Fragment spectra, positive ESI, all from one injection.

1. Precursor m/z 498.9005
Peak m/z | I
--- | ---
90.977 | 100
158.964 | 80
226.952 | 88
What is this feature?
Reads as salt cluster ion (C7H3O10F6Na6+). Observed at 5.4 min.

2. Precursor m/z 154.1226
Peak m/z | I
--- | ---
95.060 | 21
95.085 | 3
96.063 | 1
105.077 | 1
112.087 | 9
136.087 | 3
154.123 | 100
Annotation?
Tentative composition C9H16NO+. Observed at 5.3 min.

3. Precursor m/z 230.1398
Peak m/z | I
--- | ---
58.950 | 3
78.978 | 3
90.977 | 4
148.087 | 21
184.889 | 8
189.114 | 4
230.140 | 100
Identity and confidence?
Likely formula C12H15N5 ([M+H]+, ion C12H16N5+). A better scan would help confirm this. Observed at 5.2 min.
Possible structures for C12H15N5 [M+H]+ (probability): Cc1cc(Nc2cc(C)nc(C)n2)nc(C)n1, p=0.29; not listed, p=0.71
Peak formulas, by exact mass: 230.140 C12H16N5+ precursor; 189.114 C10H13N4+ (C2H3N lost); 148.087 C8H10N3+ (C4H6N2 lost)

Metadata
Mass spectrometer: Q Exactive
Run type: blank
Method: C18 RP UHPLC positive, Q Exactive
Data set: Neurogerm Core buffer-stored samples.
MassIVE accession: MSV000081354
